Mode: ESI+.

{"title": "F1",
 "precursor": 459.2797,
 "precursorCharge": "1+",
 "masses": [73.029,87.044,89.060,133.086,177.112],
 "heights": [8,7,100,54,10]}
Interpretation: Tentatively decaethylene glycol, OCCOCCOCCOCCOCCOCCOCCOCCOCCOCCO (C20H42O11, [M+H]+). Likely class: Organooxygen compounds. Confidence 0.67. RT 3.5 min.
Ranked candidates for C20H42O11 [M+H]+: decaethylene glycol, OCCOCCOCCOCCOCCOCCOCCOCCOCCOCCO 0.67; not listed 0.33
Assigned peaks: 177.112 C8H17O4+; 89.060 C4H9O2+; 87.044 C4H7O2+; 73.029 C3H5O2+

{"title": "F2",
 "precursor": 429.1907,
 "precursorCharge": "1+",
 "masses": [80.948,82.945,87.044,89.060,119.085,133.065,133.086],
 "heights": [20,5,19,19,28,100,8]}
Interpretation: Tentative composition C24H29O7+. A better scan would help confirm this. Confidence 0.84. RT 3.5 min.
Assigned peaks: 133.065 C9H9O+; 119.085 C9H11+; 87.044 C4H7O2+

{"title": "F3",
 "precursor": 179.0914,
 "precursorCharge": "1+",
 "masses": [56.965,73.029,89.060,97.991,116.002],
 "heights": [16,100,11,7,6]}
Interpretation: Tentative composition C7H15O5+. Confidence 0.63. RT 3.5 min.
Ranked candidates for C7H14O5 [M+H]+: 2-[2-(2-hydroxyethoxy)ethoxy]ethyl formate, O=COCCOCCOCCO 0.40; not listed 0.60
Assigned peaks: 89.060 C4H9O2+ (C3H6O3 lost); 73.029 C3H5O2+

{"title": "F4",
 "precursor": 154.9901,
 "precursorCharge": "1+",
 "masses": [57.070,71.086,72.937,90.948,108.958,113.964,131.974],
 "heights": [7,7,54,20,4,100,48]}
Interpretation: Likely inorganic or metal-containing ion. Confidence 0.80. RT 3.5 min.

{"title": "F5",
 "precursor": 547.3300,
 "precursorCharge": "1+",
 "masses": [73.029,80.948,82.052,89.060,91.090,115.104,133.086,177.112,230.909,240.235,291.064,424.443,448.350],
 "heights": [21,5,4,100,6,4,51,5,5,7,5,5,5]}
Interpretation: [M+H]+ of C24H50O13, probably dodecaethylene glycol, OCCOCCOCCOCCOCCOCCOCCOCCOCCOCCOCCOCCO. Likely class: Organooxygen compounds. Confidence 0.80. RT 3.3 min.
Ranked candidates for C24H50O13 [M+H]+: dodecaethylene glycol, OCCOCCOCCOCCOCCOCCOCCOCCOCCOCCOCCOCCO 0.80; not listed 0.20
Assigned peaks: 177.112 C8H17O4+; 89.060 C4H9O2+; 73.029 C3H5O2+

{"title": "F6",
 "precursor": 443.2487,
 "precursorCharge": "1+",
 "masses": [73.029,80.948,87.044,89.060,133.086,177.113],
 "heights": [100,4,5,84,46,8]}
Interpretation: Ion C19H39O11+, likely [M+H]+ of C19H38O11; structure open. Confidence 0.76. RT 3.3 min.
Ranked candidates for C19H38O11 [M+H]+: O=COCCOCCOCCOCCOCCOCCOCCOCCOCCO (in silico) 0.17; O=C(O)CCOCCOCCOCCOCCOCCOCCOCCOCCO 0.05; not listed 0.78
Assigned peaks: 177.113 C8H17O4+; 89.060 C4H9O2+; 87.044 C4H7O2+; 73.029 C3H5O2+

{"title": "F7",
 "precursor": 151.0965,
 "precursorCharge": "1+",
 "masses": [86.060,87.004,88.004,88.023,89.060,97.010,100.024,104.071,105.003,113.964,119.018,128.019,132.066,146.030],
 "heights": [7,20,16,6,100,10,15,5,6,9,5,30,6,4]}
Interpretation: Tentatively Triethylene glycol, OCCOCCOCCO (C6H14O4, [M+H]+). Confidence 0.69. RT 3.5 min.
Ranked candidates for C6H14O4 [M+H]+: Triethylene glycol, OCCOCCOCCO 0.69; not listed 0.31
Assigned peaks: 89.060 C4H9O2+ (C2H6O2 lost)

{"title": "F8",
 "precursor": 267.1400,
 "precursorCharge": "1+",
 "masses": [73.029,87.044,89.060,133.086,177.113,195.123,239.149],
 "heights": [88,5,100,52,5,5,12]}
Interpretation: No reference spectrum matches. No formula scored well. Low-mass fragments fit 89.060 C4H9O2+, 87.044 C4H7O2+, 73.029 C3H5O2+. Often a marker: 89.060 (polyethylene glycol unit); isomers are possible. RT 3.4 min.

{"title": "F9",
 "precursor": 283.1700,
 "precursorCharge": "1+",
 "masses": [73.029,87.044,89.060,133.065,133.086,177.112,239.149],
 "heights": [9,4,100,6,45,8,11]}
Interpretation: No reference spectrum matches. No formula scored well. Low-mass fragments fit 89.060 C4H9O2+, 73.029 C3H5O2+. Often a marker: 89.060 (polyethylene glycol unit); isomers are possible. RT 3.3 min.

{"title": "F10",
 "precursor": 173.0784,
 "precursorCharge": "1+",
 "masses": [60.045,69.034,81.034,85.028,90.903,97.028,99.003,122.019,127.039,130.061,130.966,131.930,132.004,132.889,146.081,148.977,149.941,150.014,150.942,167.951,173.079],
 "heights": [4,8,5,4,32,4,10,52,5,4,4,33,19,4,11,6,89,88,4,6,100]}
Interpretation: Tentative composition C6H14NaO4+. A better scan would help confirm this. Some main peaks are unassigned, so the spectrum may be mixed. RT 3.4 min.

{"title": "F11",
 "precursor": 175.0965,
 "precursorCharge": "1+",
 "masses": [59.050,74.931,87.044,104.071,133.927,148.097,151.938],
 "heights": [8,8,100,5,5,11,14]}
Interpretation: Ion C8H15O4+, likely [M+H]+ of C8H14O4; structure open. Confidence 0.74. RT 3.4 min.
Ranked candidates for C8H14O4 [M+H]+: Fructone, CCOC(=O)CC1(C)OCCO1 0.35; propyl 1,4-dioxane-2-carboxylate, CCCOC(=O)C1COCCO1 0.13; propan-2-yl 1,4-dioxane-2-carboxylate, CC(C)OC(=O)C1COCCO1 0.04; not listed 0.48
Assigned peaks: 87.044 C4H7O2+ (C4H8O2 lost); 59.050 C3H7O+

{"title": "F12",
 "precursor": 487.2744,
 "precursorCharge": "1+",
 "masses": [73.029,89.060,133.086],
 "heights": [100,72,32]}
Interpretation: Tentative composition C21H43O12+. Confidence 0.54. RT 3.5 min.
Ranked candidates for C21H42O12 [M+H]+: O=COCCOCCOCCOCCOCCOCCOCCOCCOCCOCCO (in silico) 0.14; not listed 0.86
Assigned peaks: 89.060 C4H9O2+; 73.029 C3H5O2+

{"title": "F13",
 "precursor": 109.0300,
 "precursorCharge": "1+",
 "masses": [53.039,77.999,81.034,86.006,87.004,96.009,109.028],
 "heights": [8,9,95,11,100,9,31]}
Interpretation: Ion C6H5O2+, likely [M+H]+ of C6H4O2; structure open. RT 3.2 min.

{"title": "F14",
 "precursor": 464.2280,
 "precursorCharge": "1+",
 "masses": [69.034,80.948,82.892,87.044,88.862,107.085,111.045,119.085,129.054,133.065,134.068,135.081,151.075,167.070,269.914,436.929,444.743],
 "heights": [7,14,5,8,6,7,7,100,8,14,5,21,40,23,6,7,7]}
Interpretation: Ion C24H34NO8+, likely [M+NH4]+ of C24H30O8; structure open. Confidence 0.89. RT 3.3 min.
Ranked candidates for C24H30O8 [M+NH4]+: COc1ccc(C2OCC3OC(c4ccc(C)c(C)c4)OC(C(O)CO)C3O2)cc1OC 0.16; COc1ccc(C2OC3COC(c4ccc(C)c(C)c4)OC3C(C(O)CO)O2)cc1OC 0.03; not listed 0.81
Assigned peaks: 167.070 C9H11O3+; 151.075 C9H11O2+; 135.081 C9H11O+; 133.065 C9H9O+; 129.054 C6H9O3+; 119.085 C9H11+; 111.045 C6H7O2+; 107.085 C8H11+; 87.044 C4H7O2+; 69.034 C4H5O+

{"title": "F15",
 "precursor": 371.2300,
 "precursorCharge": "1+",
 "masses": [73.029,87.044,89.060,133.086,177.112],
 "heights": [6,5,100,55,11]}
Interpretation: [M+H]+ of C16H34O9, probably Octaethylene glycol, OCCOCCOCCOCCOCCOCCOCCOCCO. Likely class: Organooxygen compounds. Confidence 0.73. RT 3.3 min.
Ranked candidates for C16H34O9 [M+H]+: Octaethylene glycol, OCCOCCOCCOCCOCCOCCOCCOCCO 0.73; not listed 0.27
Assigned peaks: 177.112 C8H17O4+; 89.060 C4H9O2+; 87.044 C4H7O2+; 73.029 C3H5O2+

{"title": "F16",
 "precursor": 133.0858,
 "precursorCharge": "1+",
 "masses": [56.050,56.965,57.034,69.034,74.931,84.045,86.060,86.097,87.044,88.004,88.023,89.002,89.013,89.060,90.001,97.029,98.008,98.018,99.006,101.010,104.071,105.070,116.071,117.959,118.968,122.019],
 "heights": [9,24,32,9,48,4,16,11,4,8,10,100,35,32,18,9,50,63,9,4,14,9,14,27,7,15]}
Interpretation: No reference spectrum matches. No formula scored well. Low-mass fragments fit 104.071 C4H10NO2+, 89.060 C4H9O2+, 86.060 C4H8NO+, 57.034 C3H5O+, 56.050 C3H6N+. Often a marker: 89.060 (polyethylene glycol unit); isomers are possible. RT 3.3 min.

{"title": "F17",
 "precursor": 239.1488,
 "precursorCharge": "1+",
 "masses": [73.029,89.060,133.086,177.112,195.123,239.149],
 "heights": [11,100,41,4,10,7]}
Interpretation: [M+H]+ of C10H22O6, probably pentaethylene glycol, OCCOCCOCCOCCOCCO. Likely class: Organooxygen compounds. Confidence 0.88. RT 3.4 min.
Ranked candidates for C10H22O6 [M+H]+: pentaethylene glycol, OCCOCCOCCOCCOCCO 0.88; not listed 0.12
Assigned peaks: 239.149 precursor; 195.123 C8H19O5+ (C2H4O lost); 177.112 C8H17O4+ (C2H6O2 lost); 89.060 C4H9O2+; 73.029 C3H5O2+

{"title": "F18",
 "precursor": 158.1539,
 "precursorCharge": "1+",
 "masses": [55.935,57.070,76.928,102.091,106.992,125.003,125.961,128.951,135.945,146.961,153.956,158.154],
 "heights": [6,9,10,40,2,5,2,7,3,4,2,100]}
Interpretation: Ion C9H20NO+, likely [M+H]+ of C9H19NO; structure open. Confidence 0.88. RT 3.3 min.
Ranked candidates for C9H19NO [M+H]+: 3-methyl-N-(2-methylpropyl)butanamide, CC(C)CNC(=O)CC(C)C 0.06; N-(2-methylpropyl)pentanamide, CCCCC(=O)NCC(C)C 0.06; N,N-dibutylformamide, CCCCN(C=O)CCCC 0.05; not listed 0.83
Assigned peaks: 158.154 precursor; 102.091 C5H12NO+ (C4H8 lost); 57.070 C4H9+

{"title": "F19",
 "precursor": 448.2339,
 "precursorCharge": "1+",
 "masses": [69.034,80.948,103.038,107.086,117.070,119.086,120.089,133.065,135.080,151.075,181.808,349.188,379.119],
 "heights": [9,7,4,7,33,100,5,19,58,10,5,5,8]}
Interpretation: Tentative composition C24H34NO7+. Confidence 0.68. RT 3.2 min.
Assigned peaks: 151.075 C9H11O2+; 135.080 C9H11O+; 133.065 C9H9O+; 119.086 C9H11+; 117.070 C9H9+; 107.086 C8H11+; 103.038 C4H7O3+; 69.034 C4H5O+

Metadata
Instrument: Q Exactive
Run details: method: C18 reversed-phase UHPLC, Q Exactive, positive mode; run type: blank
Data set: EMP 500 Metabolomics
Keywords: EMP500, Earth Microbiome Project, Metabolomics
